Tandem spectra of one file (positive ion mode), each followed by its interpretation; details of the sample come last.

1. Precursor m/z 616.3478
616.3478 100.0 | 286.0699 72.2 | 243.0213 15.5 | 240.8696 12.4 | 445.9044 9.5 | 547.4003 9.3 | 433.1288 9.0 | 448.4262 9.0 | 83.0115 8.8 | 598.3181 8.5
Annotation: C27H55NO12P+; most likely C27H54NO12P as [M+H]+. No structure assigned. A better scan would help confirm this. (p = 0.83). It comes off at 443 s.
Peak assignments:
  243.0213 C13H8O3P+
  286.0699 C15H12NO5+
  616.3478 C27H55NO12P+ (precursor)

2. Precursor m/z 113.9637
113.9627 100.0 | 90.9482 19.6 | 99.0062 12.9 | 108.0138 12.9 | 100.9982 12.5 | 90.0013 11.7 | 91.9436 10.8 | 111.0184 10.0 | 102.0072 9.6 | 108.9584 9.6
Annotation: Reads as iron adduct ion (FeC2H4NO+). (p = 0.97). It comes off at 524 s.

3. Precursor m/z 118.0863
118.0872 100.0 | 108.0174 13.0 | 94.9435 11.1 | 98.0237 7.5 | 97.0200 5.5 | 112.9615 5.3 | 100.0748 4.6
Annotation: Ion formula probably C5H12NO2+. It comes off at 436 s.

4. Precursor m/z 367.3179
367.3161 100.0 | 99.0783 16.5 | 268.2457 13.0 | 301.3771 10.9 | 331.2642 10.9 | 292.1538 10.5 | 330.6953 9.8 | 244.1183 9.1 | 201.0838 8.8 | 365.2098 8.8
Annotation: Ion formula probably C21H44NaO3+. A better scan would help confirm this. It comes off at 677 s.

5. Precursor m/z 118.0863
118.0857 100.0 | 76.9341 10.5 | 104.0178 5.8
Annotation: Composition C5H12NO2+; not identified further. A better scan would help confirm this. It comes off at 569 s.

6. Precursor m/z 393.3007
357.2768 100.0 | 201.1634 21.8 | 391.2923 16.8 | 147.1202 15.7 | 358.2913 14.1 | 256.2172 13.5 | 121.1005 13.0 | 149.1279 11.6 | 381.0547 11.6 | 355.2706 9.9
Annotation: Ion formula probably C24H41O4+. (p = 0.69). It comes off at 387 s.
Peak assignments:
  121.1005 C9H13+
  201.1634 C15H21+
  256.2172 C19H28+•
  357.2768 C24H37O2+ (loss of 2 H2O)
Structure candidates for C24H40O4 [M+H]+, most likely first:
  7% Hyodeoxycholic acid, CC(CCC(=O)O)C1CCC2C3CC(O)C4CC(O)CCC4(C)C3CCC12C
  3% Deoxycholic acid, CC(CCC(=O)O)C1CCC2C3CCC4CC(O)CCC4(C)C3CC(O)C12C
  90% none of these

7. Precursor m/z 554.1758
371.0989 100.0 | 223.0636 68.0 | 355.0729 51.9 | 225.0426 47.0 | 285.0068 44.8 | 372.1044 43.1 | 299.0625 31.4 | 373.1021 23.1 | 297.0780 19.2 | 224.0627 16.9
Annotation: Likely siloxane background ion. (p = 0.95). It comes off at 631 s.

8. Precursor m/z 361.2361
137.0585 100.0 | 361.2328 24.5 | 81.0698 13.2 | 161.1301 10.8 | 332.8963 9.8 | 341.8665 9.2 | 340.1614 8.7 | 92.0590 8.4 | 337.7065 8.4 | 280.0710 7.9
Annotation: Composition C22H33O4+; not identified further. A better scan would help confirm this. It comes off at 426 s.

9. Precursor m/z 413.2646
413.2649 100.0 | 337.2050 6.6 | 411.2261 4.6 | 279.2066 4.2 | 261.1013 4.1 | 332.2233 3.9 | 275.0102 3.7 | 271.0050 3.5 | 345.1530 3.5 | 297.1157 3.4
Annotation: Ion formula probably C24H38NaO4+. A better scan would help confirm this. It comes off at 381 s.

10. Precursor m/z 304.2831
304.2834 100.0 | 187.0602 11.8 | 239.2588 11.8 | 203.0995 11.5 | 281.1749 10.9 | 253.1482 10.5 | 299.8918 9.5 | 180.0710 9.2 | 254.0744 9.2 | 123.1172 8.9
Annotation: Ion formula probably C17H38NO3+. A better scan would help confirm this. It comes off at 374 s.

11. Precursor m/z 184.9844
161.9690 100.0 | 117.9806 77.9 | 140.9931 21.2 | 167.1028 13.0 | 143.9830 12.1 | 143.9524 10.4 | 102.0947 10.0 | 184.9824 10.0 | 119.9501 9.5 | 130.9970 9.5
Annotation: Likely inorganic or metal-containing ion. (p = 0.65). It comes off at 589 s.

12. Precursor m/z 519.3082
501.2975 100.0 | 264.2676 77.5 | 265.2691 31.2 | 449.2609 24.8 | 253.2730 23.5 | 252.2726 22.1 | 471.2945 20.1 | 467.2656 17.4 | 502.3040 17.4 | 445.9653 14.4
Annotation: Losses from the precursor: H2O to 501.2975. No confident formula. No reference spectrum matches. It comes off at 413 s.

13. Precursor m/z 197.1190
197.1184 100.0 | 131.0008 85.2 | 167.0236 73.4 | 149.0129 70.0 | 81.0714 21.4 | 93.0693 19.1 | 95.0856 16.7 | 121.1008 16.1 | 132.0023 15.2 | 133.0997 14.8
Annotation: By mass alone: 121.1008 C9H13+, 95.0856 C7H11+. No confident formula. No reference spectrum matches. It comes off at 550 s.

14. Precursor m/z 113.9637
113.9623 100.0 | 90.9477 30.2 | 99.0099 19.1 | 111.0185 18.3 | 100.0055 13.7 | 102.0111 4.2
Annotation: Reads as iron adduct ion (FeC2H4NO+). A better scan would help confirm this. (p = 0.95). It comes off at 474 s.

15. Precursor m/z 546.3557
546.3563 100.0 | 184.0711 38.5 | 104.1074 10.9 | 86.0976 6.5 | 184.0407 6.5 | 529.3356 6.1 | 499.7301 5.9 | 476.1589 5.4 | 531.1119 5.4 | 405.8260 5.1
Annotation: Composition C28H53NO7P+; not identified further. It comes off at 458 s.

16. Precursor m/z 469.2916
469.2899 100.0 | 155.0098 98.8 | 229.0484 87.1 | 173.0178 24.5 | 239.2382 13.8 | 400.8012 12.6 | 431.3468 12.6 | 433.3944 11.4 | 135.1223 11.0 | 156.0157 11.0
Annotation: Tentatively the lipid LPG O-16:1 (C22H45O8P, [M+H]+). It comes off at 505 s.

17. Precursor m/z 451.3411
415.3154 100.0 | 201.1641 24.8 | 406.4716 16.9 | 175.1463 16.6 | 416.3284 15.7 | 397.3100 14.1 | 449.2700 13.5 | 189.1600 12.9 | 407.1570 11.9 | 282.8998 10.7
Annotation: Ion formula probably C27H47O5+. It comes off at 404 s.

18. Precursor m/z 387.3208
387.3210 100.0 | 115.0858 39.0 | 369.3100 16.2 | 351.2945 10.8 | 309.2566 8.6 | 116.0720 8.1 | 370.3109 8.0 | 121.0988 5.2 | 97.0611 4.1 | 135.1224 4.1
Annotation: C21H43N2O4+; most likely C21H42N2O4 as [M+H]+. No structure assigned. (p = 0.75). It comes off at 382 s.
Peak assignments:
  115.0858 C5H11N2O+
  369.3100 C21H41N2O3+ (loss of H2O)
  387.3210 C21H43N2O4+ (precursor)

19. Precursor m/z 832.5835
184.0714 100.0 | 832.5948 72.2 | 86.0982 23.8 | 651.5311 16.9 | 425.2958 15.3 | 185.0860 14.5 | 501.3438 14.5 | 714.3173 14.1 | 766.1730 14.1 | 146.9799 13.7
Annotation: C48H83NO8P+; most likely C48H82NO8P as [M+H]+. No structure assigned. It comes off at 623 s.

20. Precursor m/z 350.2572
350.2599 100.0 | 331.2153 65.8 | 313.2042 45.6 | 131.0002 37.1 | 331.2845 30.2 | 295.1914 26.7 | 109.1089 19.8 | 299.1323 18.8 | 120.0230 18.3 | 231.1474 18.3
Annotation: No confident formula. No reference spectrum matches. It comes off at 580 s.

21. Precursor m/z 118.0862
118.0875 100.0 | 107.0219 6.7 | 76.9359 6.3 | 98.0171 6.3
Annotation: Composition C5H12NO2+; not identified further. It comes off at 368 s.

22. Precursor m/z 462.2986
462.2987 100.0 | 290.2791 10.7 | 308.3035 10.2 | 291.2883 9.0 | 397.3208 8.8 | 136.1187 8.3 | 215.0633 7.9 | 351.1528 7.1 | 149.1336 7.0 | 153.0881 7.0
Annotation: Ion formula probably C23H45NO6P+. A better scan would help confirm this. It comes off at 449 s.

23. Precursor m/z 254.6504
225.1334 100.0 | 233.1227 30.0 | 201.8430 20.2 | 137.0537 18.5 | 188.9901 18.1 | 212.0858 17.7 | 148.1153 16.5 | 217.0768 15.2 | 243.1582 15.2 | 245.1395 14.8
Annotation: No confident formula. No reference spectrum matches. It comes off at 411 s.

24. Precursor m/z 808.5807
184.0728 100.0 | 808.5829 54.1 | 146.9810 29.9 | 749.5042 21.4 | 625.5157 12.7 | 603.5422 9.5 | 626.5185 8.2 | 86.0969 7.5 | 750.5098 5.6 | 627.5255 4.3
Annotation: Ion formula probably C46H83NO8P+. Class: Glycerophospholipids. A better scan would help confirm this. (p = 0.75). It comes off at 677 s.
Peak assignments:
  86.0969 C5H12N+
  184.0728 C5H15NO4P+
  808.5829 C46H83NO8P+ (precursor)

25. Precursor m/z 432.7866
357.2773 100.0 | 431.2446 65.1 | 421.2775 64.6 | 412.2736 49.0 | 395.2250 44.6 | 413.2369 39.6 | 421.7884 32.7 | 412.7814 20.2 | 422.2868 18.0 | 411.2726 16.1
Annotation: Losses from the precursor: HF to 412.7814. No confident formula. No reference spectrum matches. It comes off at 411 s.

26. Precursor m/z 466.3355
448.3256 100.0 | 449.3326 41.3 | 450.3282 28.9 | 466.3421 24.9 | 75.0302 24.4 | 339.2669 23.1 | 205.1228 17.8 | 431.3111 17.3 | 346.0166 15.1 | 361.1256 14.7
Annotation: Ion formula probably C27H48NO3S+. A better scan would help confirm this. It comes off at 383 s.

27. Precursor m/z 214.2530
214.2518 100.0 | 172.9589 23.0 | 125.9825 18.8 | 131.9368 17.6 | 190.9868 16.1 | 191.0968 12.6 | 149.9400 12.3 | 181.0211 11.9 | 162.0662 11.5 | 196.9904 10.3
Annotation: Ion formula probably C14H32N+. Much of the strong signal is not assigned to this ion. It comes off at 369 s.

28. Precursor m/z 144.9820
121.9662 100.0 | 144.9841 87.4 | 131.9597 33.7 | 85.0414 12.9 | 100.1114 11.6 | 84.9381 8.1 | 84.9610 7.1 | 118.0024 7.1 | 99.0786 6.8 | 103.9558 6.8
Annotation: Likely inorganic or metal-containing ion. A better scan would help confirm this. (p = 0.72). It comes off at 568 s.

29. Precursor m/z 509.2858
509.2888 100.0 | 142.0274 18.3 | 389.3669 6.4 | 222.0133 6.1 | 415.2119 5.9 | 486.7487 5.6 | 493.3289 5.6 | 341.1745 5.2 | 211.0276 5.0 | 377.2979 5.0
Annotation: Ion formula probably C29H42NaO6+. Another ion of the same compound would help confirm this. It comes off at 581 s.

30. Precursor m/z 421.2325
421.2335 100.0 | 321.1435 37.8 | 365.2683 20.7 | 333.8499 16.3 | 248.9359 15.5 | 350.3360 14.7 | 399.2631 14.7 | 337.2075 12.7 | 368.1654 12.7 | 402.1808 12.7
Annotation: Composition C18H39NaO7P+; not identified further. A better scan would help confirm this. Much of the strong signal is not assigned to this ion. It comes off at 479 s.

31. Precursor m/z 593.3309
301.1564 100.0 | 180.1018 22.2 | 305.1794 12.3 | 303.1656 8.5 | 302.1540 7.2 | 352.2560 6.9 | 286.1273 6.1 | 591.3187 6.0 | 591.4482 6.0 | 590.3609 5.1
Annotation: C33H45N4O6+; most likely C33H44N4O6 as [M+H]+. No structure assigned. A better scan would help confirm this. (p = 0.86). It comes off at 475 s.
Peak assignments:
  180.1018 C10H14NO2+
  286.1273 C13H20NO6+
  301.1564 C20H19N3+•
  302.1540 C21H20NO+
  303.1656 C12H23N4O5+
Structure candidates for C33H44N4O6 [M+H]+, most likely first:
  27% CCC1=C(C)C(Cc2[nH]c(Cc3[nH]c(CC4NC(=O)C(C)C4CC)c(C)c3CCC(=O)O)c(CCC(=O)O)c2C)=NC1=O
  5% CCC1=C(C)C(Cc2[nH]c(Cc3[nH]c(CC4NC(=O)C(CC)=C4C)c(C)c3CCC(=O)O)c(CCC(=O)O)c2C)NC1=O
  68% none of these

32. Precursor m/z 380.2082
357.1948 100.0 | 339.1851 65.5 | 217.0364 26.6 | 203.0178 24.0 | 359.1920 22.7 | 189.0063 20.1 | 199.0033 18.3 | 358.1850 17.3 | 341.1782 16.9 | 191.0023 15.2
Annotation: Likely metal adduct ion. (p = 0.67). It comes off at 633 s.

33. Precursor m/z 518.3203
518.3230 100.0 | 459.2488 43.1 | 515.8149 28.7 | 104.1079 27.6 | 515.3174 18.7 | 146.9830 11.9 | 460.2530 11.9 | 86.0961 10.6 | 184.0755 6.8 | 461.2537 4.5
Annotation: Likely the lipid LPC 16:0 (C24H50NO7P, [M+Na]+). It comes off at 454 s.

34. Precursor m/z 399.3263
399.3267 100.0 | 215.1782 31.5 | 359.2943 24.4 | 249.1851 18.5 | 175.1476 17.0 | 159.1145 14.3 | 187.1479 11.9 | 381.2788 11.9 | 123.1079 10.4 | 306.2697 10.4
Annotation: Ion formula probably C27H43O2+. It comes off at 487 s.

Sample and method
Sample origin: Mus musculus
Mass spectrometer: maXis
Genotype: wild type
Material: feces
Time: 11 months
Treatment: high-fat diet
Extract: ethanol-water (9:1)
Strain: C57Bl/6
Health: NASH, obesity, HCC
Method: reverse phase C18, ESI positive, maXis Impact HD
Antibiotics: none
Study: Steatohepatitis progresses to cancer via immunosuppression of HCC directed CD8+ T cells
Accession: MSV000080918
